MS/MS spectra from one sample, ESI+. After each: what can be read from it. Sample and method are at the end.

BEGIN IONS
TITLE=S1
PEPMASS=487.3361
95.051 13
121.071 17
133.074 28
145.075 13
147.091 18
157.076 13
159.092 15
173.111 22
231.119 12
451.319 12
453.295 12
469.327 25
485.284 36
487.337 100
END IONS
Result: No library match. No confident formula. By mass alone: 159.092 C10H11N2+, 157.076 C10H9N2+. RT 3.8 min.

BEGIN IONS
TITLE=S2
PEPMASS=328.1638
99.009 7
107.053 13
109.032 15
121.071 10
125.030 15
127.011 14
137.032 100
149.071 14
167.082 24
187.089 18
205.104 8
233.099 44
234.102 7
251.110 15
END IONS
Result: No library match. No confident formula. By mass alone: 149.071 C8H9N2O+. RT 3.1 min.

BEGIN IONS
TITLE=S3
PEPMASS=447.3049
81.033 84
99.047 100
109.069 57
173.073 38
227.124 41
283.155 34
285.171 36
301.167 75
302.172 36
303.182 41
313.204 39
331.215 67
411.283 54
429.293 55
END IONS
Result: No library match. No confident formula. Mass differences fit H2O to 429.293, 2 H2O to 411.283. By mass alone: 81.033 C5H5O+. RT 3.2 min.

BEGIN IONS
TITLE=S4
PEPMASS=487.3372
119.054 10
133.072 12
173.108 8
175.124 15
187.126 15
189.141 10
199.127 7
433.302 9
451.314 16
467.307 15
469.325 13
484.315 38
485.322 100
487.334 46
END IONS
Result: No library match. No confident formula. Mass differences fit H2O to 469.325. By mass alone: 173.108 C11H13N2+. RT 4.6 min.

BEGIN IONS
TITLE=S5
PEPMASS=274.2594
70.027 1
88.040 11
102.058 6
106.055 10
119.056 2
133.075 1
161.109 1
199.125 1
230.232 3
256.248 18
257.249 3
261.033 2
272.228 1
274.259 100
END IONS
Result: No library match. No confident formula. Mass differences fit H2O to 256.248. RT 4.3 min.

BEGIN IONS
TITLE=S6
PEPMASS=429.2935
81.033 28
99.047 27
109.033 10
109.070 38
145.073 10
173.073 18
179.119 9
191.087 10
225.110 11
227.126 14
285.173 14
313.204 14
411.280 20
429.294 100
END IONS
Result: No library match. No confident formula. By mass alone: 81.033 C5H5O+. RT 3.3 min.

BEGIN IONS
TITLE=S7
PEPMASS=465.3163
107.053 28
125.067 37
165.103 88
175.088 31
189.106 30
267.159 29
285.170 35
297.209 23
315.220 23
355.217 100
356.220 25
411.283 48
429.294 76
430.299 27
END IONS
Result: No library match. No confident formula. Mass differences fit 2 H2O to 429.294, 3 H2O to 411.283. RT 3.3 min.

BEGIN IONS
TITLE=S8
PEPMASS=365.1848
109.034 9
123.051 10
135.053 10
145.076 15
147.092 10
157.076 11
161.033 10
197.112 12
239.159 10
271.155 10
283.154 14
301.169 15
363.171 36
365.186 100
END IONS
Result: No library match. No confident formula. By mass alone: 157.076 C10H9N2+, 147.092 C9H11N2+, 145.076 C9H9N2+. RT 3.4 min.

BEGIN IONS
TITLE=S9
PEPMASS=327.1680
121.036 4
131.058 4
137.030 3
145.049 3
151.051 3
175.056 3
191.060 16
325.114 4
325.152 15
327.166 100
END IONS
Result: Tentative composition C17H24N2NaO3+. A better scan would help confirm this. RT 2.6 min.

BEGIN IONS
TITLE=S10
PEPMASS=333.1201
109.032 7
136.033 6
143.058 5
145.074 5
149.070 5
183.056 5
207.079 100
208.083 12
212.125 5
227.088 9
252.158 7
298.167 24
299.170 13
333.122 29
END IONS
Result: Tentative composition C15H17N4O5+. (p = 0.53). RT 3.1 min.
Assigned peaks: 333.122 C15H17N4O5+ (precursor); 207.079 C13H9N3+•; 149.070 C8H9N2O+ (C7H8N2O4 lost)
Ranked candidates for C15H16N4O5 [M+H]+: CC(=O)c1ccc(N(C)CC(=O)Nc2cc(C)on2)c([N+](=O)[O-])c1, p=0.12; none of these, p=0.88

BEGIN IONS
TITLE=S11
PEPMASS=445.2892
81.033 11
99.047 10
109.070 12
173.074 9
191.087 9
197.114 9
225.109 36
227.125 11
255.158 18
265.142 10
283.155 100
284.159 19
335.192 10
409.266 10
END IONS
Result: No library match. No confident formula. Mass differences fit 2 H2O to 409.266. By mass alone: 81.033 C5H5O+. RT 3.5 min.

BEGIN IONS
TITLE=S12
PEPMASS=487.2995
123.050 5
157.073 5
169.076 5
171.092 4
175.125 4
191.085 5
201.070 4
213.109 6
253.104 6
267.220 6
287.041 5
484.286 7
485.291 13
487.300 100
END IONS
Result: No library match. No confident formula. By mass alone: 171.092 C11H11N2+. RT 3.3 min.

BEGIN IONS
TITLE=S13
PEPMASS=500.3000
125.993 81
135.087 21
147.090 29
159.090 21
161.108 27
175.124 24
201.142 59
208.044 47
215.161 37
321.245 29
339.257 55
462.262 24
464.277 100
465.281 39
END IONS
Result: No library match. No confident formula. Mass differences fit 2 H2O to 464.277. By mass alone: 161.108 C10H13N2+. RT 3.9 min.

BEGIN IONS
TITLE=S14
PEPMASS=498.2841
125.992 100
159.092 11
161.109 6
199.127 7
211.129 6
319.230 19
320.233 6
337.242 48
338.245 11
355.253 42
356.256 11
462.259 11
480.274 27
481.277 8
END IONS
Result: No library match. No confident formula. Mass differences fit H2O to 480.274. By mass alone: 159.092 C10H11N2+. RT 3.7 min.

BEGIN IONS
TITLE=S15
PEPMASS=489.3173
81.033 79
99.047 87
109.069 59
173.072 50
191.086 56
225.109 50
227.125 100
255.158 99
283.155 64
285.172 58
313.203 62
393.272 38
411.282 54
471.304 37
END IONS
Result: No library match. No confident formula. By mass alone: 81.033 C5H5O+. RT 3.5 min.

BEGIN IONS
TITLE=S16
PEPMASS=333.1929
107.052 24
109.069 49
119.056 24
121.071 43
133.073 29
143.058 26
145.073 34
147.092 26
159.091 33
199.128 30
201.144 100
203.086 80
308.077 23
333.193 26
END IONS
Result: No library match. No confident formula. By mass alone: 147.092 C9H11N2+. RT 4.5 min.

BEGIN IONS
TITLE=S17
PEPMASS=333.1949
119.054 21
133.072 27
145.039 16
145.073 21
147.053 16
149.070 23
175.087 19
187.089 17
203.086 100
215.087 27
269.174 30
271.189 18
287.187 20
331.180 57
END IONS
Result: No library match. No confident formula. RT 4.2 min.

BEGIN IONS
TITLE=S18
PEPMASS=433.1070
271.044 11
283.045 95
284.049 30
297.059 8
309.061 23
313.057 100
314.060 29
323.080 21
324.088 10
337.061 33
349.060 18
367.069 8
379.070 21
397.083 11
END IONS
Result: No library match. No confident formula. RT 3.0 min.

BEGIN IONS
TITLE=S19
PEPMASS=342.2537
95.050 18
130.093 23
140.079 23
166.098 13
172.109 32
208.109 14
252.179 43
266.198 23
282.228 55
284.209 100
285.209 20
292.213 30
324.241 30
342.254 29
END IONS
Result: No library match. No confident formula. By mass alone: 166.098 C8H12N3O+. RT 3.6 min.

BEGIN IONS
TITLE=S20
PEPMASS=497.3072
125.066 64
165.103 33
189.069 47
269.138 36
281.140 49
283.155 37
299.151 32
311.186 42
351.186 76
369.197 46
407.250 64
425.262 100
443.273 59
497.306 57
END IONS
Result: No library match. No confident formula. RT 3.0 min.

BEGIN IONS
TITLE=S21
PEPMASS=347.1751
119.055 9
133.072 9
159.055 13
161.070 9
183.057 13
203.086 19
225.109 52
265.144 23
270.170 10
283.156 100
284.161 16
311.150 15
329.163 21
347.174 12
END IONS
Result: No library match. No confident formula. Mass differences fit H2O to 329.163. By mass alone: 161.070 C9H9N2O+. RT 3.2 min.

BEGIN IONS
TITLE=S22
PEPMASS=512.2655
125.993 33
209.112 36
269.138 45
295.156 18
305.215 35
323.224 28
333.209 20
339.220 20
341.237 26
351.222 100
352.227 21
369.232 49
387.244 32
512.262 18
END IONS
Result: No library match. No confident formula. RT 3.4 min.

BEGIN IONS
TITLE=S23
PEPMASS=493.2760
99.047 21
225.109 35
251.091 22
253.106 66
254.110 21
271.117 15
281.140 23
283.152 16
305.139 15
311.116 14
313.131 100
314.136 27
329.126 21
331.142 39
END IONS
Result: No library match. No confident formula. RT 3.0 min.

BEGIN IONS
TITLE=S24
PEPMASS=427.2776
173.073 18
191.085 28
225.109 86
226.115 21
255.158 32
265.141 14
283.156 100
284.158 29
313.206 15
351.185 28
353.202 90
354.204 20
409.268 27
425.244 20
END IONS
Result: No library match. No confident formula. RT 3.4 min.

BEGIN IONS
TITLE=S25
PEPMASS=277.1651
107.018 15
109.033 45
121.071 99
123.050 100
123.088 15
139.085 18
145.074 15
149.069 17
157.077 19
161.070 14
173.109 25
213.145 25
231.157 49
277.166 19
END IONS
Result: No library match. No confident formula. RT 4.0 min.

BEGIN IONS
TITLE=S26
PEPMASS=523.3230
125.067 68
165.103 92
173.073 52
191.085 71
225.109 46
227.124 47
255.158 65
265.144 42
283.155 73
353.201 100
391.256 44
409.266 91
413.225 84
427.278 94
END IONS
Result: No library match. No confident formula. RT 3.3 min.

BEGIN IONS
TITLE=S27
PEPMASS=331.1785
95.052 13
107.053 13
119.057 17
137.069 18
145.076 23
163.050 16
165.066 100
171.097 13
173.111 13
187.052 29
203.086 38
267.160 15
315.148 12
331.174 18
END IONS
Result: Tentative composition C20H24N2NaO+. RT 4.0 min.

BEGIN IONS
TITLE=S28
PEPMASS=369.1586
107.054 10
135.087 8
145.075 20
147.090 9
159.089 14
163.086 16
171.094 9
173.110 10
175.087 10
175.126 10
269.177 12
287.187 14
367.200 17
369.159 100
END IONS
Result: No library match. No confident formula. By mass alone: 163.086 C9H11N2O+. RT 3.6 min.

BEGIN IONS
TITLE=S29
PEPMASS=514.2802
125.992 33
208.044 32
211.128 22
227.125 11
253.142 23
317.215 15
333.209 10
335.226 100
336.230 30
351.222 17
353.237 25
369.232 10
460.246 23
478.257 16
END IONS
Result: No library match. No confident formula. Mass differences fit 2 H2O to 478.257, 3 H2O to 460.246. RT 3.5 min.

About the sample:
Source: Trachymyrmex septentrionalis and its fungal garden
Instrument: impact HD
Extract: dichloromethane:methanol 2:1
Chamber: top
Material: fungus garden
Latitude and longitude as deposited: 34.70 N, 78.62 W
Project: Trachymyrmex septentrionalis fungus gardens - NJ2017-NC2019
